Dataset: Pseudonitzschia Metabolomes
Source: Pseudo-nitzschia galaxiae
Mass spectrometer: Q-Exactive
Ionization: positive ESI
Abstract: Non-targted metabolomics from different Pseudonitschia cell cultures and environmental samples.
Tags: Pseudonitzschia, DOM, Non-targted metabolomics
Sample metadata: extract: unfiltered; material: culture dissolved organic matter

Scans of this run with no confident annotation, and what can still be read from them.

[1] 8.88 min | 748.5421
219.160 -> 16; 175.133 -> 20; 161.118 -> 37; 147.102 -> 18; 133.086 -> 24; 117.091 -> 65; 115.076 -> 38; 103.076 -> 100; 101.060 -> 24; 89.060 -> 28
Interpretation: C36H78NO14+; most likely C36H74O14 as [M+NH4]+. No structure assigned. Likely class: Organooxygen compounds.
Peaks: m/z 219.160 C11H23O4+; m/z 175.133 C9H19O3+; m/z 161.118 C8H17O3+; m/z 147.102 C7H15O3+; m/z 133.086 C6H13O3+; m/z 117.091 C6H13O2+; m/z 115.076 C6H11O2+; m/z 103.076 C5H11O2+; m/z 101.060 C5H9O2+; m/z 89.060 C4H9O2+

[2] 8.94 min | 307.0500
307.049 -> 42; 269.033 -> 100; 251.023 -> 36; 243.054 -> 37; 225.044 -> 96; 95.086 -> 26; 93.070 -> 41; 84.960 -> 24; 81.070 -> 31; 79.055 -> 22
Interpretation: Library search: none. No confident formula. Small ions: 95.086 C7H11+, 93.070 C7H9+, 81.070 C6H9+, 79.055 C6H7+.

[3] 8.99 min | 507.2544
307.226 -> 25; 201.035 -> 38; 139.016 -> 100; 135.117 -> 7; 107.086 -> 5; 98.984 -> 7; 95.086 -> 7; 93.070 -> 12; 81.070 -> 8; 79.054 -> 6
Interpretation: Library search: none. No confident formula. Small ions: 135.117 C10H15+, 107.086 C8H11+, 95.086 C7H11+, 93.070 C7H9+, 81.070 C6H9+, 79.054 C6H7+.

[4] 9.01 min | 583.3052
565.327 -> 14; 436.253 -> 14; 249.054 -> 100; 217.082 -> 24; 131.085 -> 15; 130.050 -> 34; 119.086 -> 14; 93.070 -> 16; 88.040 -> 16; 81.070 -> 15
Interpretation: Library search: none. No confident formula. Small ions: 131.085 C10H11+, 130.050 C5H8NO3+, 119.086 C9H11+, 93.070 C7H9+, 88.040 C3H6NO2+, 81.070 C6H9+.

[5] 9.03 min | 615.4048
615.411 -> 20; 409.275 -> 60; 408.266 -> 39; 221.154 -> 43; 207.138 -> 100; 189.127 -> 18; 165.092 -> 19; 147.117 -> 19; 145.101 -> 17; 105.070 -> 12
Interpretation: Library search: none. Ranked ion formulas (unconfirmed): C40H55O5+ 0.80. Top candidate: [M+H]+ of C40H54O5. If C40H55O5+: peaks explained: 409.275 C27H37O3+, 221.154 C14H21O2+, 207.138 C13H19O2+, 189.127 C13H17O+, 165.092 C10H13O2+, 147.117 C11H15+, 145.101 C11H13+, 105.070 C8H9+.

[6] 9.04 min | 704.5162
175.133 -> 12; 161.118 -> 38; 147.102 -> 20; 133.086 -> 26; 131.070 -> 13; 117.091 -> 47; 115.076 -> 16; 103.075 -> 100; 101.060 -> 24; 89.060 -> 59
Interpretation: C34H74NO13+; most likely C34H70O13 as [M+NH4]+. No structure assigned.
Peaks: m/z 175.133 C9H19O3+; m/z 161.118 C8H17O3+; m/z 147.102 C7H15O3+; m/z 133.086 C6H13O3+; m/z 131.070 C6H11O3+; m/z 117.091 C6H13O2+; m/z 115.076 C6H11O2+; m/z 103.075 C5H11O2+; m/z 101.060 C5H9O2+; m/z 89.060 C4H9O2+

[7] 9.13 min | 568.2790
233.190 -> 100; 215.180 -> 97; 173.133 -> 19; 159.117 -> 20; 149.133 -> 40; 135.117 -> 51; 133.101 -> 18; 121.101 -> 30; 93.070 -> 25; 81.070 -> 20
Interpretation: A weak lead: SQMG 16:3, C25H42O11S, [M+NH4]+.
Peaks: m/z 233.190 C16H25O+; m/z 215.180 C16H23+; m/z 173.133 C13H17+; m/z 159.117 C12H15+; m/z 149.133 C11H17+; m/z 135.117 C10H15+; m/z 133.101 C10H13+; m/z 121.101 C9H13+; m/z 93.070 C7H9+; m/z 81.070 C6H9+

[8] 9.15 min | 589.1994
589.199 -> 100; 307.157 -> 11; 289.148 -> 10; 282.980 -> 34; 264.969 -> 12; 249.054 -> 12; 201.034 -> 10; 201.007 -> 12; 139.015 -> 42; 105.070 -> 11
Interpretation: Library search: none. No confident formula. Small ions: 105.070 C8H9+.

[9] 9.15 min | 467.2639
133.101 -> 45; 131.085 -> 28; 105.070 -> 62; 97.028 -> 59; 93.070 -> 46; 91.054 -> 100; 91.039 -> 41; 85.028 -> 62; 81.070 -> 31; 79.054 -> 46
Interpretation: Probably MGMG 16:4, C25H40O9, as [M+H-H2O]+.
Peaks: m/z 133.101 C10H13+; m/z 131.085 C10H11+; m/z 105.070 C8H9+; m/z 97.028 C5H5O2+; m/z 93.070 C7H9+; m/z 91.054 C7H7+; m/z 91.039 C3H7O3+; m/z 85.028 C4H5O2+; m/z 81.070 C6H9+; m/z 79.054 C6H7+

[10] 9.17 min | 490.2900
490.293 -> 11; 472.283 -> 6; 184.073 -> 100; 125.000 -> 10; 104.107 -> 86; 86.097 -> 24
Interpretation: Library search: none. Ranked ion formulas (unconfirmed): C22H46NNaO7P+ 0.82. Top candidate: [M+Na]+ of C22H46NO7P. If C22H46NNaO7P+: fragments: 104.107 C5H14NO+, 86.097 C5H12N+.

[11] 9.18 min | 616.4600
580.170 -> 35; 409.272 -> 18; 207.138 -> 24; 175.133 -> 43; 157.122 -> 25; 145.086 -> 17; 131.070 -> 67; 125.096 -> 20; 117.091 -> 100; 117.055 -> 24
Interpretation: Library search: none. Ranked ion formulas (unconfirmed): C34H66NO6S+ 0.12. Small ions: 157.122 C9H17O2+, 145.086 C7H13O3+, 131.070 C6H11O3+, 125.096 C8H13O+, 117.091 C6H13O2+, 117.055 C5H9O3+.

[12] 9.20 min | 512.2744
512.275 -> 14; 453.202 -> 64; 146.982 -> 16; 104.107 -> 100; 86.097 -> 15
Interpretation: A weak lead: LPC 16:3, C24H44NO7P, [M+Na]+.
Peaks: m/z 512.275 C24H44NNaO7P+ (precursor); m/z 453.202 C21H35NaO7P+; m/z 146.982 C2H5NaO4P+; m/z 104.107 C5H14NO+; m/z 86.097 C5H12N+

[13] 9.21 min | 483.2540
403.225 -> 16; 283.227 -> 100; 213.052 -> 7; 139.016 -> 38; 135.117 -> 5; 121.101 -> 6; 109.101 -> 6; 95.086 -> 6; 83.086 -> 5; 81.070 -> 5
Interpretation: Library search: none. No confident formula. Small ions: 121.101 C9H13+, 109.101 C8H13+, 95.086 C7H11+, 83.086 C6H11+, 81.070 C6H9+.

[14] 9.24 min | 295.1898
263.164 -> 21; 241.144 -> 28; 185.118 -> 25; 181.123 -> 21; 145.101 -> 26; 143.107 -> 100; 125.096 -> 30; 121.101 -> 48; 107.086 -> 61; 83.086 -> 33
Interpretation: Ion formula probably C17H27O4+. This scan alone may not settle the call.
Peaks: m/z 263.164 C16H23O3+; m/z 241.144 C13H21O4+; m/z 185.118 C10H17O3+; m/z 181.123 C11H17O2+; m/z 145.101 C11H13+; m/z 143.107 C8H15O2+; m/z 125.096 C8H13O+; m/z 121.101 C9H13+; m/z 107.086 C8H11+; m/z 83.086 C6H11+

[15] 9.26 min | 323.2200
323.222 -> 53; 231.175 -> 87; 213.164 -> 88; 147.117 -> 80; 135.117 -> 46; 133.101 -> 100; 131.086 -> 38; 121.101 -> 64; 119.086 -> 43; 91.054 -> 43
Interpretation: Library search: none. No confident formula. Small ions: 147.117 C11H15+, 135.117 C10H15+, 133.101 C10H13+, 131.086 C10H11+, 121.101 C9H13+, 119.086 C9H11+, 91.054 C7H7+. Often a marker: 91.054 (benzyl or tropylium); isomers are possible.

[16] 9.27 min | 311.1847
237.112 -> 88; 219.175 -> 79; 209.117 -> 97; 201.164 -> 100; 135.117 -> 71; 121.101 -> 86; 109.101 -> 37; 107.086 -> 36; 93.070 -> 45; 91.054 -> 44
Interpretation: C17H27O5+; most likely C17H26O5 as [M+H]+. No structure assigned.
Peaks: m/z 237.112 C13H17O4+; m/z 219.175 C15H23O+; m/z 209.117 C12H17O3+; m/z 201.164 C15H21+; m/z 135.117 C10H15+; m/z 121.101 C9H13+; m/z 109.101 C8H13+; m/z 107.086 C8H11+; m/z 93.070 C7H9+; m/z 91.054 C7H7+

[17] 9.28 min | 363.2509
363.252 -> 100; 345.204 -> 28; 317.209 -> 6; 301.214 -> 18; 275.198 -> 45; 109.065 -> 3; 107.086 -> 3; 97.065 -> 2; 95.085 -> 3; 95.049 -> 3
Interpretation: C20H36NaO4+; most likely C20H36O4 as [M+Na]+. No structure assigned.
Peaks: m/z 363.252 C20H36NaO4+ (precursor); m/z 317.209 C18H30NaO3+; m/z 301.214 C18H30NaO2+; m/z 275.198 C16H28NaO2+; m/z 109.065 C7H9O+; m/z 107.086 C8H11+; m/z 97.065 C6H9O+; m/z 95.085 C7H11+; m/z 95.049 C6H7O+

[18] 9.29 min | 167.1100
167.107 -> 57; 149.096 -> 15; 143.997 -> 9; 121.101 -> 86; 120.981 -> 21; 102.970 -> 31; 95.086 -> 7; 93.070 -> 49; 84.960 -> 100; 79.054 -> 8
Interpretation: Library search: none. No confident formula.

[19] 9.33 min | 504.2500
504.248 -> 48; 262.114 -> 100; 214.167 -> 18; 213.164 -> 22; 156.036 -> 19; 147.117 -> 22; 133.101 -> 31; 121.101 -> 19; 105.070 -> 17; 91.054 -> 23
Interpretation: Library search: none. No confident formula. Small ions: 147.117 C11H15+, 133.101 C10H13+, 121.101 C9H13+, 105.070 C8H9+, 91.054 C7H7+. Often a marker: 91.054 (benzyl or tropylium); isomers are possible.

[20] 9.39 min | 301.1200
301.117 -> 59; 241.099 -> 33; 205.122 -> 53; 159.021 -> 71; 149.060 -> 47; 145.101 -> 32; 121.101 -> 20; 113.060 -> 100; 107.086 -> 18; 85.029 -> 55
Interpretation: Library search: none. Ranked ion formulas (unconfirmed): C14H22O5P+ 0.49; C15H22ClO4+ 0.08. Precursor loses C2H4O2 to 241.099. Small ions: 145.101 C11H13+, 121.101 C9H13+, 113.060 C6H9O2+, 107.086 C8H11+, 85.029 C4H5O2+.

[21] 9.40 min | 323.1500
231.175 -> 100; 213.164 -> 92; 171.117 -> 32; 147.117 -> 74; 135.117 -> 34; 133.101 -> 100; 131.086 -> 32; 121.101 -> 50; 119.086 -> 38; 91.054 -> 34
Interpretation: Ion formula probably C17H23O6+. This scan alone may not settle the call.
Peaks: m/z 171.117 C13H15+; m/z 147.117 C11H15+; m/z 135.117 C10H15+; m/z 133.101 C10H13+; m/z 131.086 C10H11+; m/z 121.101 C9H13+; m/z 119.086 C9H11+; m/z 91.054 C7H7+

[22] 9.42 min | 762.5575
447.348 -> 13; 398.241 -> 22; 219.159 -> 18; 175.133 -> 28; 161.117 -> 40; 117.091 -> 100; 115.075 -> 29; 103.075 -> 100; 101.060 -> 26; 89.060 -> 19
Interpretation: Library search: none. No confident formula. Small ions: 161.117 C8H17O3+, 117.091 C6H13O2+, 115.075 C6H11O2+, 103.075 C5H11O2+, 101.060 C5H9O2+, 89.060 C4H9O2+. Often a marker: 89.060 (polyethylene glycol unit); isomers are possible.

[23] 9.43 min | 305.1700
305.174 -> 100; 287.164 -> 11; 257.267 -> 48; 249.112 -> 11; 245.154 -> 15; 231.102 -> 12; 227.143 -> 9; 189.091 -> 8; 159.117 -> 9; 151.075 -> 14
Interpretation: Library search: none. No confident formula. Small ions: 159.117 C12H15+.

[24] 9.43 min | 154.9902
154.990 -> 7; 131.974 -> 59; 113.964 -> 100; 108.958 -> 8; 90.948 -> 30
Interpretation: Reads as iron adduct ion (FeC4H7N2O+).

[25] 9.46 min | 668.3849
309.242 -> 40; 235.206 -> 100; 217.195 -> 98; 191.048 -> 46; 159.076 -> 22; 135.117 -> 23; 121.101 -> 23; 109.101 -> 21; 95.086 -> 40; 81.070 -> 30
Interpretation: Ion formula probably C31H58NO14+.
Peaks: m/z 309.242 C19H33O3+; m/z 235.206 C16H27O+; m/z 217.195 C16H25+; m/z 135.117 C10H15+; m/z 121.101 C9H13+; m/z 109.101 C8H13+; m/z 95.086 C7H11+; m/z 81.070 C6H9+

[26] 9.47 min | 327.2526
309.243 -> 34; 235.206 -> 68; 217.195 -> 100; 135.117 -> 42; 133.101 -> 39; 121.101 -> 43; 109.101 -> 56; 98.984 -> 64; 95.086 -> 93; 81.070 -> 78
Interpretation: A weak lead: MG 16:2, C19H34O4, [M+H]+.
Peaks: m/z 309.243 C19H33O3+; m/z 235.206 C16H27O+; m/z 217.195 C16H25+; m/z 135.117 C10H15+; m/z 133.101 C10H13+; m/z 121.101 C9H13+; m/z 109.101 C8H13+; m/z 95.086 C7H11+; m/z 81.070 C6H9+

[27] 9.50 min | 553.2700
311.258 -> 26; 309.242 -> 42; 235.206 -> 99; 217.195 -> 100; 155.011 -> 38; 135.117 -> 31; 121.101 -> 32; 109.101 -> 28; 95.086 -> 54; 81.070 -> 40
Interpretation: A weak lead: SQMG 16:2, C25H44O11S, [M+H]+.
Peaks: m/z 311.258 C19H35O3+; m/z 309.242 C19H33O3+; m/z 235.206 C16H27O+; m/z 217.195 C16H25+; m/z 135.117 C10H15+; m/z 121.101 C9H13+; m/z 109.101 C8H13+; m/z 95.086 C7H11+; m/z 81.070 C6H9+

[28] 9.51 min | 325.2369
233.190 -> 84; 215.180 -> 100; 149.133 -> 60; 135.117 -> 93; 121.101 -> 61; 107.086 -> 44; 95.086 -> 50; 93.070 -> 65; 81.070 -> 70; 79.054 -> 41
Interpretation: Probably MG 16:3, C19H32O4, as [M+H]+.
Peaks: m/z 233.190 C16H25O+; m/z 215.180 C16H23+; m/z 149.133 C11H17+; m/z 135.117 C10H15+; m/z 121.101 C9H13+; m/z 107.086 C8H11+; m/z 95.086 C7H11+; m/z 93.070 C7H9+; m/z 81.070 C6H9+; m/z 79.054 C6H7+

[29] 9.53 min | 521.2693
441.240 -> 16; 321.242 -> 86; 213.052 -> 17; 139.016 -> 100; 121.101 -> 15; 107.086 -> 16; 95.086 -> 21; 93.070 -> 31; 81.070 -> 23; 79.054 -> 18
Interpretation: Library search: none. No confident formula. Small ions: 121.101 C9H13+, 107.086 C8H11+, 95.086 C7H11+, 93.070 C7H9+, 81.070 C6H9+, 79.054 C6H7+.

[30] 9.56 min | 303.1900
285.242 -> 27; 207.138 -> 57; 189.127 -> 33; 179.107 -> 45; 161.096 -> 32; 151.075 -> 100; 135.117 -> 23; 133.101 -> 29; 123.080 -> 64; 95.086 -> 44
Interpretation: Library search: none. No confident formula. Small ions: 135.117 C10H15+, 133.101 C10H13+, 123.080 C8H11O+, 95.086 C7H11+.
